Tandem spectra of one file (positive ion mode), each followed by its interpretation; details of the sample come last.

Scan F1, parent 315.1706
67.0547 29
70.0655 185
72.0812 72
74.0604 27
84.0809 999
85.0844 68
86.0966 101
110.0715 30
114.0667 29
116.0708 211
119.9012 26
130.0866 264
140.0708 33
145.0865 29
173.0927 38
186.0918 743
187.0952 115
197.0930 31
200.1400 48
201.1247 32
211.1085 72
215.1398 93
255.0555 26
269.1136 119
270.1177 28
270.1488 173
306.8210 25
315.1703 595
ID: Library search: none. Candidate ion formulas, none certain: C18H23N2O3+ (score 0.64, explains 76%). The first would be C18H22N2O3 as [M+H]+. Assuming C18H23N2O3+: peaks explained: 270.1488 C17H20NO2+, 215.1398 C10H19N2O3+, 211.1085 C10H15N2O3+, 186.0918 C12H12NO+, 130.0866 C6H12NO2+, 116.0708 C5H10NO2+, 86.0966 C5H12N+, 84.0809 C5H10N+, 72.0812 C4H10N+, 70.0655 C4H8N+. Mass differences fit CH3NO to 270.1488. RT 0.5 min.

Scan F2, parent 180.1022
67.0546 6 C5H7+
72.0811 7 C4H10N+
84.0808 7 C5H10N+ loss of C5H4O2
86.0965 22
87.0442 10 C4H7O2+ loss of C6H7N
91.0543 7 C7H7+ loss of C3H7NO2
95.0605 6
96.0444 21 C5H6NO+ loss of C5H8O
111.9685 80
119.0492 18 C8H7O+ loss of C2H7NO
121.0649 7 C8H9O+ loss of C2H5NO
123.0442 26 C7H7O2+ loss of C3H7N
128.9510 6
129.9793 15
133.0525 5
134.0966 13 C9H12N+ loss of CH2O2
136.0760 103 C8H10NO+ loss of C2H4O
137.0462 18
138.0530 6
139.9636 16
147.0443 12
150.0551 11 C8H8NO2+ loss of C2H6
157.9738 11
159.0130 6
162.0912 21 C10H12NO+ loss of H2O
164.0707 15 C9H10NO2+ loss of CH4
165.0547 39
180.1021 999 C10H14NO2+ precursor
ID: Ion C10H14NO2+, likely [M+H]+ of C10H13NO2; structure open. RT 0.4 min.
Chance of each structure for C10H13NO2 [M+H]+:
- fusaric acid, CCCCc1ccc(C(=O)O)nc1 (6%)
- CC(O)=C1CC(=O)C2=C1CCCN2 (5%)
- none of these (89%)

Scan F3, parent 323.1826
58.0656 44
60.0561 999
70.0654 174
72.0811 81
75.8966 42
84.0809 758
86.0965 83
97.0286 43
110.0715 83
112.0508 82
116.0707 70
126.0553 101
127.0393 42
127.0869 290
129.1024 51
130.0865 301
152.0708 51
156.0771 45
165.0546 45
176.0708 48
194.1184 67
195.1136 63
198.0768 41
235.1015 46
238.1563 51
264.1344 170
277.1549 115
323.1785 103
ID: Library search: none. Candidate ion formulas, none certain: C14H23N6O3+ (score 0.24, explains 97%). Fragments with one fitting formula: 130.0865 C6H12NO2+, 129.1024 C6H13N2O+, 127.0869 C6H11N2O+, 116.0707 C5H10NO2+, 112.0508 C4H6N3O+, 110.0715 C5H8N3+, 86.0965 C5H12N+, 84.0809 C5H10N+, 72.0811 C4H10N+, 70.0654 C4H8N+. Commonly read as 84.0809 (lysine or pipecolate immonium), 70.0654 (proline immonium), though other structures fit. RT 0.4 min.

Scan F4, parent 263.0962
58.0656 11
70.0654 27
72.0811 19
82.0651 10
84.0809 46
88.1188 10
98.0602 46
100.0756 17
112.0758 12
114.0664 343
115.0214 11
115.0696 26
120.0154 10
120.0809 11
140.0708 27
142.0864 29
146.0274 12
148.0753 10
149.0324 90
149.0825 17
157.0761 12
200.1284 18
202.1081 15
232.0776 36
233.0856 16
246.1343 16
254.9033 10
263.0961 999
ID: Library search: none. Candidate ion formulas, none certain: C12H15N4OS+ (score 0.28, explains 63%). Fragments with one fitting formula: 98.0602 C5H8NO+, 84.0809 C5H10N+, 72.0811 C4H10N+, 70.0654 C4H8N+. RT 0.5 min.

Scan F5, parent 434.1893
58.0656 47 C3H8N+
70.0654 139 C4H8N+
72.0811 254 C4H10N+
84.0809 151 C5H10N+
110.0967 40 C7H12N+
112.0395 73 C5H6NO2+
112.1121 58 C7H14N+
127.0870 224 C6H11N2O+
130.0867 64 C6H12NO2+
139.0870 31 C7H11N2O+
151.0872 29 C8H11N2O+
159.0585 61 C6H11N2OS+
169.0974 552 C8H13N2O2+
170.1003 45
183.1131 57 C9H15N2O2+
200.0858 29 C8H14N3OS+
201.0695 325
235.0570 42
240.1702 61 C12H22N3O2+
257.1969 74 C12H25N4O2+
266.0994 66 C9H20N3O2S2+
304.1144 39 C12H22N3O2S2+
306.1304 68 C12H24N3O2S2+
323.1570 188 C12H27N4O2S2+
358.3246 29
392.1773 33 C15H30N5O3S2+ loss of C2H2O
416.1778 97 C17H30N5O3S2+ loss of H2O
434.1890 999 C17H32N5O4S2+ precursor
ID: Ion C17H32N5O4S2+, likely [M+H]+ of C17H31N5O4S2; structure open. Likely class: Carboxylic acids and derivatives. RT 0.4 min.

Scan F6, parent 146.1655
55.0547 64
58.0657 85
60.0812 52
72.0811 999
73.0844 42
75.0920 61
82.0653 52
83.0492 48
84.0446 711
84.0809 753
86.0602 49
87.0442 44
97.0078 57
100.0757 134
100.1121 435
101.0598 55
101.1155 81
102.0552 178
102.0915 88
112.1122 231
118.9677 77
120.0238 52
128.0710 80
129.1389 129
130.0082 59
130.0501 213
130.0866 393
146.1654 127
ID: [M+H]+ of C7H19N3, probably spermidine, NCCCCNCCCN. Some main peaks are unassigned, so the spectrum may be mixed. RT 0.5 min.

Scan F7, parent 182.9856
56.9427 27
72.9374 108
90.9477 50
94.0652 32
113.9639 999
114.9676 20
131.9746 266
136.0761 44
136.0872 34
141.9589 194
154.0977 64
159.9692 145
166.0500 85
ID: Reads as inorganic or metal-containing ion. RT 0.4 min.

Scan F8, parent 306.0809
70.0654 97 C4H8N+
72.0811 54 C4H10N+
81.0337 22
82.0653 21
84.0809 225 C5H10N+
86.0966 49
97.0285 29
98.0603 21
100.0759 21
110.0715 39
112.0509 21
114.0664 26
116.0709 60 C5H10NO2+
121.0649 51
122.0715 34
130.0867 78 C6H12NO2+
132.0845 54
140.0711 31
144.0478 26
152.0709 52 C8H10NO2+
164.0820 28
173.1288 63
174.0389 999 C5H5N5NaO+
175.0424 52
176.0659 73 C5H10N3O4+
224.0551 25
244.1189 48
306.0812 198 C10H13N5NaO5+ precursor
ID: Ion C10H13N5NaO5+, likely [M+Na]+ of C10H13N5O5; structure open. Another ion of the same compound would help confirm this. RT 0.4 min.

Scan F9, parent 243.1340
69.0338 35
70.0655 64 C4H8N+
71.0495 37
73.0287 37
81.0337 64 C5H5O+
84.0810 79 C5H10N+
86.0965 43 C5H12N+
98.0601 37
99.0442 153 C5H7O2+
110.0239 31
116.0707 38
117.0548 201 C5H9O3+
121.0650 119 C8H9O+
127.0505 999 C5H7N2O2+
128.0538 65
135.0919 38
147.0920 89 C9H11N2+ loss of C2H8O4
152.0705 33
161.1075 63 C10H13N2+ loss of CH6O4
163.0865 33
165.1023 56 C9H13N2O+ loss of C2H6O3
177.1025 33
180.0658 39
189.1026 174 C11H13N2O+ loss of 3 H2O
198.0765 34
207.1131 180 C11H15N2O2+ loss of 2 H2O
225.1234 231 C11H17N2O3+ loss of H2O
243.1341 641 C11H19N2O4+ precursor
ID: Ion C11H19N2O4+, likely [M+H]+ of C11H18N2O4; structure open. RT 0.5 min.
Chance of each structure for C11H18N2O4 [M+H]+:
- CC1=CN(C2CC(O)C(CO)O2)C(=O)NC1C (11%)
- none of these (89%)

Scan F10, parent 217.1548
55.0547 48 C4H7+
70.0654 23
72.0811 999 C4H10N+
73.0844 50
80.9480 25
84.0809 59 C5H10N+
86.0602 20
112.0759 179 C6H10NO+
114.0664 471
116.0708 31
118.0863 46 C5H12NO2+ loss of C5H9NO
172.0971 30
174.1027 36
217.1553 42 C10H21N2O3+ precursor
ID: [M+H]+ of C10H20N2O3; a weak lead is Valylvaline, CC(C)C(N)C(=O)NC(C(=O)O)C(C)C or something close to it. Likely class: Carboxylic acids and derivatives. RT 0.5 min.
Chance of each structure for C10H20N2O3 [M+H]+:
- Valylvaline, CC(C)C(N)C(=O)NC(C(=O)O)C(C)C (51%)
- none of these (49%)

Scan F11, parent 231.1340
70.0654 38
72.0810 42 C4H10N+
74.0604 107 C3H8NO+
84.0809 374 C5H10N+
86.0602 42 C4H8NO+ from *CCNC(C)=O
86.0965 77 C5H12N+
96.0444 23
114.0664 55
114.0915 25
126.0916 999 C7H12NO+
127.0950 115
128.1072 25
129.1024 35
130.0867 28
132.1023 38
137.0601 31
144.0658 52 C6H10NO3+ from *CCC(NC(C)=O)C(=O)O
144.1023 21
168.1018 21
171.1129 29
186.0762 39
187.1444 30
189.1236 72 C8H17N2O3+ loss of C2H2O
190.0712 70
208.9550 30
213.1237 43 C10H17N2O3+ loss of H2O
231.1341 27 C10H19N2O4+ precursor
ID: [M+H]+ of C10H18N2O4, probably N,N'-Diacetyl-lysine, CC(=O)NCCCCC(NC(C)=O)C(=O)O. Likely class: Carboxylic acids and derivatives. RT 0.5 min.
Chance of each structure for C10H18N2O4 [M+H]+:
- N,N'-Diacetyl-lysine, CC(=O)NCCCCC(NC(C)=O)C(=O)O (71%)
- none of these (29%)

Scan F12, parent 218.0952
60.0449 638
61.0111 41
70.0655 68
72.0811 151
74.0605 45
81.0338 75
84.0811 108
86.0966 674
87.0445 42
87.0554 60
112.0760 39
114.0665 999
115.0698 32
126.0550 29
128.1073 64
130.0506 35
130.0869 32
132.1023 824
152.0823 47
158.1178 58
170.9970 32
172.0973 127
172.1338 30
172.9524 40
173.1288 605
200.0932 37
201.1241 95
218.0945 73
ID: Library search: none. Formula: undetermined. Fragments with one fitting formula: 158.1178 C8H16NO2+, 132.1023 C6H14NO2+, 128.1073 C7H14NO+, 114.0665 C4H8N3O+, 87.0554 C3H7N2O+, 86.0966 C5H12N+, 84.0811 C5H10N+, 81.0338 C5H5O+, 72.0811 C4H10N+, 70.0655 C4H8N+, 60.0449 C2H6NO+. Commonly read as 86.0966 (leucine or isoleucine immonium), though other structures fit. RT 0.5 min.

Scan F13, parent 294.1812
60.0449 72 C2H6NO+
70.0654 222 C4H8N+
72.0811 112 C4H10N+
84.0809 999 C5H10N+
85.0396 47 C3H5N2O+
85.0649 91 C5H9O+
85.0843 66
86.0966 154 C5H12N+
90.9766 54
99.0439 56 C5H7O2+
110.0602 78 C6H8NO+
114.0665 72 C4H8N3O+
116.0709 94 C5H10NO2+
120.0810 93 C8H10N+
123.0917 107 C7H11N2+
126.0553 87 C6H8NO2+
126.0918 120 C7H12NO+
129.1024 141 C6H13N2O+
130.0866 390 C6H12NO2+
133.1011 47 C10H13+
136.0763 49 C8H10NO+
138.0555 75 C7H8NO2+
172.0972 73 C8H14NO3+
206.1169 44 C12H16NO2+ loss of C3H8N2O
210.2605 47
213.8032 46
276.1450 71
294.1812 829 C15H24N3O3+ precursor
ID: Ion C15H24N3O3+, likely [M+H]+ of C15H23N3O3; structure open. Likely class: Carboxylic acids and derivatives. RT 0.4 min.

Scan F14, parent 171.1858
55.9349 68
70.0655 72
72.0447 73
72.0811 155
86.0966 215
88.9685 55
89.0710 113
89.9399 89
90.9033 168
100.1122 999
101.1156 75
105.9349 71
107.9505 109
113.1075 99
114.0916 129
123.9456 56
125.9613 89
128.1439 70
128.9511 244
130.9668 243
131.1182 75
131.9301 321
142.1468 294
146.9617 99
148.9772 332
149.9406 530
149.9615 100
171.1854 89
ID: Ion C10H23N2+, likely [M+H]+ of C10H22N2; structure open. Some main peaks are unassigned, so the spectrum may be mixed. RT 0.5 min.

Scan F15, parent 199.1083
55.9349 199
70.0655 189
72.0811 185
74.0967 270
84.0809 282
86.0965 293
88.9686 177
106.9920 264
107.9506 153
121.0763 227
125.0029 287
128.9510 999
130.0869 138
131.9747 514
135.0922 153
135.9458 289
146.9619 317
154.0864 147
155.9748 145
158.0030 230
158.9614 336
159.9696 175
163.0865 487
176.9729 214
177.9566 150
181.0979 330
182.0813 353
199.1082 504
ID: Tentative composition C9H15N2O3+. Some main peaks are unassigned, so the spectrum may be mixed. RT 0.5 min.

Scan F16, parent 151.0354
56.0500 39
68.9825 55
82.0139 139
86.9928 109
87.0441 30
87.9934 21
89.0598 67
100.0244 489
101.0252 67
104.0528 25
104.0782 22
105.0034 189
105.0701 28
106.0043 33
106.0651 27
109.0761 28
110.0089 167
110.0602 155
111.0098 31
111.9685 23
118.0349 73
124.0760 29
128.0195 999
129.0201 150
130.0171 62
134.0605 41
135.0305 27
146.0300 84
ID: Reads as magnesium adduct ion (MgC5H7N2O2+). RT 0.4 min.

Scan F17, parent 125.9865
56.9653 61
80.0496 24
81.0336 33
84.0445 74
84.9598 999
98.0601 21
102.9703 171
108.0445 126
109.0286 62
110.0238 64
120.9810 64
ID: Reads as calcium adduct ion (CaC3H4NO2+). RT 0.4 min.

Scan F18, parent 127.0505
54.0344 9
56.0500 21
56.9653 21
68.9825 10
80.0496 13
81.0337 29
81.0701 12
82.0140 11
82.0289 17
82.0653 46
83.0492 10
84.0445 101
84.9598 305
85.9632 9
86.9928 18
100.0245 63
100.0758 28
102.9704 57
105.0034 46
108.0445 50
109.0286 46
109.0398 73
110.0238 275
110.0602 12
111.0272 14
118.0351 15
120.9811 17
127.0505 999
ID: [M+H]+ of C5H6N2O2, probably Thymine, Cc1cnc(O)nc1O. RT 0.5 min.

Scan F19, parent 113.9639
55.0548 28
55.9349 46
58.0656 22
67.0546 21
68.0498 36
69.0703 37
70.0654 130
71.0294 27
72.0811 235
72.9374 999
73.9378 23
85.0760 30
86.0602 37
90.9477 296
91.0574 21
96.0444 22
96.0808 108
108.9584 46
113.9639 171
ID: Reads as iron adduct ion (FeC2H4NO+). RT 0.4 min.

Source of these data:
Species: Mus musculus
Mass spectrometer: Q Exactive
Preparation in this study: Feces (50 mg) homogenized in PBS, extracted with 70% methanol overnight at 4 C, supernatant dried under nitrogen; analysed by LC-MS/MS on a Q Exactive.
Run details: material: feces
Project: Mono-Colonized GF Reporter Mice
Keywords: Germ-free, Mouse
MassIVE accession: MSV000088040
